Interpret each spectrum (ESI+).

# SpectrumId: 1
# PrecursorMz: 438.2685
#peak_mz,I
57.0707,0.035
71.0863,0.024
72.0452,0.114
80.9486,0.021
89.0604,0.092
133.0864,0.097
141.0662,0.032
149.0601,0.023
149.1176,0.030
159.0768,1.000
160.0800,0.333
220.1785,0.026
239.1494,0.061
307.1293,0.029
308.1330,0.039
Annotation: C23H37N2O6+; most likely C23H36N2O6 as [M+H]+. No structure assigned. What was isolated is the M+1 isotope of that ion. The spectrum may be mixed. Eluted at 1.2 min. Collision energy 27.5.

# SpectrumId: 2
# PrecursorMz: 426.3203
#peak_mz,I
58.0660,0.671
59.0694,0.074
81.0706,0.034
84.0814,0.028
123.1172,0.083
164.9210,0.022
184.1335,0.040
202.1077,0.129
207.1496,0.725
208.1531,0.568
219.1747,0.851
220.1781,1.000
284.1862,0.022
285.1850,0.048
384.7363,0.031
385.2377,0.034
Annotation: Ion formula C27H41N2O2+; adduct and structure open. What was isolated is the M+1 isotope of that ion. Eluted at 1.2 min. Collision energy 27.5.

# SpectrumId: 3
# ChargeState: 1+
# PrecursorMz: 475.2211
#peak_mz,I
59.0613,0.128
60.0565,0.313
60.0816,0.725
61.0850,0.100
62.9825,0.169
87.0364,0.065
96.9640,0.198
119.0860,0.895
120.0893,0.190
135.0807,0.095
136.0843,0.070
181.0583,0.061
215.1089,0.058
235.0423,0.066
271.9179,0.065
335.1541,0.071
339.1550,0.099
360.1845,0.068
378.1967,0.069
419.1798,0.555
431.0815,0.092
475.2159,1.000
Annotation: Small ions: 135.0807 C9H11O+, 119.0860 C9H11+. Eluted at 1.1 min. Collision energy 27.5.

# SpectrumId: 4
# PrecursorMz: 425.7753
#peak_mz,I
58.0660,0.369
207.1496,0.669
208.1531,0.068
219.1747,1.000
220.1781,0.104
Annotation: Likely multiply charged ion. This ion alone may not settle the call. The spectrum may be mixed. Eluted at 1.3 min. Collision energy 27.5.

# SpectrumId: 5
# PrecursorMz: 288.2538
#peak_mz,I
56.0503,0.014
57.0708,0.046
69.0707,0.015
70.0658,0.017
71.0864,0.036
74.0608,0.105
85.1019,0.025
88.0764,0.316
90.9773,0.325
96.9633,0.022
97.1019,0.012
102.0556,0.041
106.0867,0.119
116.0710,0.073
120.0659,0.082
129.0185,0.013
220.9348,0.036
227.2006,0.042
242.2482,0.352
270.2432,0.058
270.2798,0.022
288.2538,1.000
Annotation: Tentatively CCCCCCCCCCCCCNC(CO)C(=O)O or a related isomer (C16H33NO3, [M+H]+). Eluted at 1.3 min. Collision energy 27.5.
Fragment ions: 56.0503: C3H6N+; 57.0708: C4H9+; 69.0707: C5H9+; 70.0658: C4H8N+; 71.0864: C5H11+; 74.0608: C3H8NO+; 85.1019: C6H13+; 88.0764: C4H10NO+; 102.0556: C4H8NO2+; 106.0867: C4H12NO2+; 116.0710: C5H10NO2+; 120.0659: C4H10NO3+; 227.2006: C14H27O2+ (loss of C2H7NO); 242.2482: C15H32NO+ (loss of CH2O2); 270.2432: C16H32NO2+ (loss of H2O); 288.2538: C16H34NO3+ precursor

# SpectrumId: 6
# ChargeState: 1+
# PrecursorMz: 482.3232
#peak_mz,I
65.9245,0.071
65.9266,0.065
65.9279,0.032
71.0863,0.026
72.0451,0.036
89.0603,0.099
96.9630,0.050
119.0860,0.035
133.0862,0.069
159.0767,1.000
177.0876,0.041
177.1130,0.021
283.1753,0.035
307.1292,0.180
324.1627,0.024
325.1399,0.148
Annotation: Formula candidates: C25H44N3O6+ (59% of fragment height). Top candidate: [M+H]+ of C25H43N3O6. If C25H44N3O6+: fragments: 325.1399 C15H21N2O6+, 177.0876 C6H13N2O4+, 159.0767 C6H11N2O3+. Eluted at 1.1 min. Collision energy 27.5.

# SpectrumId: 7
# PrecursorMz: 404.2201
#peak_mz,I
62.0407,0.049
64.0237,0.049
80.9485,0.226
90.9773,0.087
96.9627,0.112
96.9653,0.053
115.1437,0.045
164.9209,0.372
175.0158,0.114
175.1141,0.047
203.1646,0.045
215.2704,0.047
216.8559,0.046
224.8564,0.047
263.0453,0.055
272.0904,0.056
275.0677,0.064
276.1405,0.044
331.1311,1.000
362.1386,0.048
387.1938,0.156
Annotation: Tentative composition C21H30N3O5+. This ion alone may not settle the call. Eluted at 1.3 min. Collision energy 27.5.
Fragment ions: 203.1646: C11H23O3+; 275.0677: C13H11N2O5+; 331.1311: C17H19N2O5+ (loss of C4H11N); 387.1938: C21H27N2O5+ (loss of NH3)

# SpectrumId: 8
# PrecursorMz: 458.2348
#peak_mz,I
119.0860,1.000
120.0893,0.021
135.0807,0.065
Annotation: Small ions: 135.0807 C9H11O+, 119.0860 C9H11+. Formula candidates: C29H32NO4+ (82% of fragment height); C17H36N3O11+ (89% of fragment height). Eluted at 1.2 min. Collision energy 27.5.

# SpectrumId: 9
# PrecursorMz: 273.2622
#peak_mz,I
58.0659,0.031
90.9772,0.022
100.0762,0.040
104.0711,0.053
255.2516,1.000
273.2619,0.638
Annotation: Ion formula C16H34NO2+; adduct and structure open. What was isolated is the M+1 isotope of that ion. Eluted at 1.3 min. Collision energy 27.5.

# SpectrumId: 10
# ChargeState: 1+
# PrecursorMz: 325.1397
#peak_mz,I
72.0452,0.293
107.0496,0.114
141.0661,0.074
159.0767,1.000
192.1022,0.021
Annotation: C15H21N2O6+; most likely C15H20N2O6 as [M+H]+. No structure assigned. Eluted at 1.1 min. Collision energy 27.5.
Fragment ions: 72.0452: C3H6NO+; 107.0496: C7H7O+; 141.0661: C6H9N2O2+; 159.0767: C6H11N2O3+

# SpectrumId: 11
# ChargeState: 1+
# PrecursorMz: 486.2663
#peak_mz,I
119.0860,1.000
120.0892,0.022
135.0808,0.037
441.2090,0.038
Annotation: Small ions: 119.0860 C9H11+. Formula candidates: C31H36NO4+ (91% of fragment height). Eluted at 1.1 min. Collision energy 27.5.

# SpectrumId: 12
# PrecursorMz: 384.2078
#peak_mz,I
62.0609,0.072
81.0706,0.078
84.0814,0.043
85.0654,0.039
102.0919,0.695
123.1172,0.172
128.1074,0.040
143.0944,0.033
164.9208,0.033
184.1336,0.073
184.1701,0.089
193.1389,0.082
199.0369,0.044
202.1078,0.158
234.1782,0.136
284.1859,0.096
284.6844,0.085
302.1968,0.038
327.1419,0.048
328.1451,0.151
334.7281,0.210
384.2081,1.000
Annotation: Ion formula C18H32NaO7+; adduct and structure open. What was isolated is the M+1 isotope of that ion. Eluted at 1.3 min. Collision energy 27.5.

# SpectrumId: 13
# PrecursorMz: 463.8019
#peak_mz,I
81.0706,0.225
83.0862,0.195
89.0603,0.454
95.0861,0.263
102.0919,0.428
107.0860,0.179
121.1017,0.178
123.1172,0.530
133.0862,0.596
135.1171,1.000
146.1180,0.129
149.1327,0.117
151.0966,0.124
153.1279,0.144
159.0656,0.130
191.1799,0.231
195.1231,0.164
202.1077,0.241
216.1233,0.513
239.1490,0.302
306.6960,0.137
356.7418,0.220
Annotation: Small ions: 159.0656 C7H11O4+, 153.1279 C10H17O+, 149.1327 C11H17+, 146.1180 C7H16NO2+, 135.1171 C10H15+, 133.0862 C6H13O3+, 123.1172 C9H15+, 121.1017 C9H13+, 107.0860 C8H11+, 102.0919 C5H12NO+, 95.0861 C7H11+, 89.0603 C4H9O2+, 83.0862 C6H11+, 81.0706 C6H9+. Possible markers: 133.0862 (polyethylene glycol unit), 89.0603 (polyethylene glycol unit). Eluted at 1.3 min. Collision energy 27.5.

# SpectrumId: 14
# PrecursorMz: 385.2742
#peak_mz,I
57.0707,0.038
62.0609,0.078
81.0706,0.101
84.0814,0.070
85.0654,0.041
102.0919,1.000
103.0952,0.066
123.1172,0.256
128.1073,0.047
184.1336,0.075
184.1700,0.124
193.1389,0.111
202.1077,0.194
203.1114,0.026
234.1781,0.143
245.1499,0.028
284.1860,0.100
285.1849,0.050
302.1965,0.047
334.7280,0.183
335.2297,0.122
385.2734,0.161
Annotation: Small ions: 123.1172 C9H15+, 102.0919 C5H12NO+, 84.0814 C5H10N+, 81.0706 C6H9+. Eluted at 1.3 min. Collision energy 27.5.

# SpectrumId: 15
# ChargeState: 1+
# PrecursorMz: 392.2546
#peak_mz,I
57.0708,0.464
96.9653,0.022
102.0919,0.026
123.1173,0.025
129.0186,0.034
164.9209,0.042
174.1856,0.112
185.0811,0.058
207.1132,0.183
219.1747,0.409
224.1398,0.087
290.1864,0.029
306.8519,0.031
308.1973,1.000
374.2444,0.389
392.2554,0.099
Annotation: C21H34N3O4+; most likely C21H33N3O4 as [M+H]+. No structure assigned. Eluted at 1.3 min. Collision energy 27.5.
Fragment ions: 57.0708: C4H9+; 174.1856: C10H24NO+; 185.0811: C9H13O4+; 207.1132: C11H15N2O2+; 219.1747: C15H23O+; 224.1398: C11H18N3O2+; 308.1973: C16H26N3O3+ (loss of C5H8O); 374.2444: C21H32N3O3+ (loss of H2O); 392.2554: C21H34N3O4+ precursor
Structure candidates for C21H33N3O4 [M+H]+, most likely first: CC(C)(C)C(=O)Nc1cc(NC(=O)C(C)(C)C)c(O)c(NC(=O)C(C)(C)C)c1 (in silico) (0.19); other (0.81)

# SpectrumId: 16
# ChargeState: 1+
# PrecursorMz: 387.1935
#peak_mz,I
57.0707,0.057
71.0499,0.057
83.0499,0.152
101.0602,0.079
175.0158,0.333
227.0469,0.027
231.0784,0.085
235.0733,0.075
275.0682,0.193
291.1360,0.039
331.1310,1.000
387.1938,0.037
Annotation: Tentative composition C21H27N2O5+. Eluted at 1.3 min. Collision energy 27.5.
Fragment ions: 57.0707: C4H9+; 71.0499: C4H7O+; 83.0499: C5H7O+; 101.0602: C5H9O2+; 331.1310: C17H19N2O5+ (loss of C4H8); 387.1938: C21H27N2O5+ precursor

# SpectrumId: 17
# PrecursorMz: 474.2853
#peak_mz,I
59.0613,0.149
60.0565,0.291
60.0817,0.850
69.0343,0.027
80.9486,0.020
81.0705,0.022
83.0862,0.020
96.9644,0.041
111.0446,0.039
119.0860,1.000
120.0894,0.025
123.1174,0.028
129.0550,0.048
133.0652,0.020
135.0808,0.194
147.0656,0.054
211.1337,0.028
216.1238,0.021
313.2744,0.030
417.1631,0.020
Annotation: Small ions: 147.0656 C6H11O4+, 135.0808 C9H11O+, 119.0860 C9H11+. Eluted at 1.2 min. Collision energy 27.5.

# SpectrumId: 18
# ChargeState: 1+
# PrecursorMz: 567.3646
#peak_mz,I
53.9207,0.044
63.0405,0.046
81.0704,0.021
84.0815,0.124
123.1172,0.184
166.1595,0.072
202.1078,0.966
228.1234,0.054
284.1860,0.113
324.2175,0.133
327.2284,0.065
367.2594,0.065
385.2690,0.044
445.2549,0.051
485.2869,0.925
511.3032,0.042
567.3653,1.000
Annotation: C30H51N2O8+; most likely C30H50N2O8 as [M+H]+. No structure assigned. Eluted at 1.2 min. Collision energy 27.5.
Fragment ions: 84.0815: C5H10N+; 123.1172: C9H15+; 166.1595: C11H20N+; 202.1078: C9H16NO4+; 228.1234: C11H18NO4+; 284.1860: C15H26NO4+; 324.2175: C18H30NO4+; 327.2284: C17H31N2O4+; 367.2594: C20H35N2O4+; 445.2549: C21H37N2O8+; 485.2869: C24H41N2O8+ (loss of C6H10); 511.3032: C26H43N2O8+ (loss of C4H8); 567.3653: C30H51N2O8+ precursor

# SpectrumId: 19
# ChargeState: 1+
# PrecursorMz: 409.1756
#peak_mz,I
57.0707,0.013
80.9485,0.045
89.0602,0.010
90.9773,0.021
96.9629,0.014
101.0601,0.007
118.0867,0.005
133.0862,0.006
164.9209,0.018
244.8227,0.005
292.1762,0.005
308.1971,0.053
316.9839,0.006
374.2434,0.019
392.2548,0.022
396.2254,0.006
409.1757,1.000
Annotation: Tentative composition C21H26N2NaO5+. This ion alone may not settle the call. Eluted at 1.3 min. Collision energy 27.5.

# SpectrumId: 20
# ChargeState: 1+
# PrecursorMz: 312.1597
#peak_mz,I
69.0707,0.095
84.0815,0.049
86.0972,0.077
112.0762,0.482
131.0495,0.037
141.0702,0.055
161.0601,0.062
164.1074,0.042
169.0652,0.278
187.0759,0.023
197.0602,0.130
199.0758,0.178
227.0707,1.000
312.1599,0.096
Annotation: Likely Piperettine, O=C(C=CC=CC=Cc1ccc2c(c1)OCO2)N1CCCCC1 (C19H21NO3, [M+H]+). Eluted at 1.2 min. Collision energy 27.5.
Fragment ions: 69.0707: C5H9+; 84.0815: C5H10N+ tetrahydropyridinium (piperidine type); 86.0972: C5H12N+; 112.0762: C6H10NO+; 141.0702: C11H9+; 161.0601: C10H9O2+; 164.1074: C10H14NO+; 169.0652: C12H9O+; 197.0602: C13H9O2+; 199.0758: C13H11O2+; 227.0707: C14H11O3+ (loss of C5H11N); 312.1599: C19H22NO3+ precursor
Structure candidates for C19H21NO3 [M+H]+, most likely first: Piperettine, O=C(C=CC=CC=Cc1ccc2c(c1)OCO2)N1CCCCC1 (0.72); other (0.28)

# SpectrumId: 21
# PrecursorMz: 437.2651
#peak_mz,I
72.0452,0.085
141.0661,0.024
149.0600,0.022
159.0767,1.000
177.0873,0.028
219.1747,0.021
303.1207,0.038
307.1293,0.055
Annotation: C23H37N2O6+; most likely C23H36N2O6 as [M+H]+. No structure assigned. The spectrum may be mixed. Eluted at 1.1 min. Collision energy 27.5.
Fragment ions: 72.0452: C3H6NO+; 159.0767: C6H11N2O3+; 307.1293: C15H19N2O5+
Structure candidates for C23H36N2O6 [M+H]+, most likely first: CC(C)(C)c1cc(CCC(=O)OCCNC(=O)C(=O)NCCO)cc(C(C)(C)C)c1O (in silico) (0.20); other (0.80)

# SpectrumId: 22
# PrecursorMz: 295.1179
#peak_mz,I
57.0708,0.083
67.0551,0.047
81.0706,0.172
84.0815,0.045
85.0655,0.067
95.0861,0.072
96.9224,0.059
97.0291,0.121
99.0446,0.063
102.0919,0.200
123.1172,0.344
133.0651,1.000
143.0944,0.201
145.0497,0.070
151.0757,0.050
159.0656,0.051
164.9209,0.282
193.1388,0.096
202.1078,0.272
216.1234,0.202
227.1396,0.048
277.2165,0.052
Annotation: Tentative composition C15H19O6+. The call may need more than this one scan. Eluted at 1.2 min. Collision energy 27.5.
Fragment ions: 57.0708: C4H9+; 67.0551: C5H7+; 81.0706: C6H9+; 85.0655: C5H9O+; 95.0861: C7H11+; 97.0291: C5H5O2+; 99.0446: C5H7O2+; 123.1172: C9H15+; 133.0651: C9H9O+; 145.0497: C6H9O4+; 151.0757: C9H11O2+; 159.0656: C7H11O4+
Structure candidates for C15H18O6 [M+H]+, most likely first: COc1cc(O)c2c(c1)C1CC(O)C(O)CC1(C)OC2=O (0.18); other (0.82)

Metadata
Organism or sample type: Homo sapiens
MS platform: Thermo Q Exactive Orbitrap
Preparation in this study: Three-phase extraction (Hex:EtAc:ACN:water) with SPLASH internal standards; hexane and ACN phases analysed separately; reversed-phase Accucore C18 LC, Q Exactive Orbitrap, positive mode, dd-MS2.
Clinical group: healthy
Material: adipose tissue
Extract: acetonitrile phase (polar lipids)
Run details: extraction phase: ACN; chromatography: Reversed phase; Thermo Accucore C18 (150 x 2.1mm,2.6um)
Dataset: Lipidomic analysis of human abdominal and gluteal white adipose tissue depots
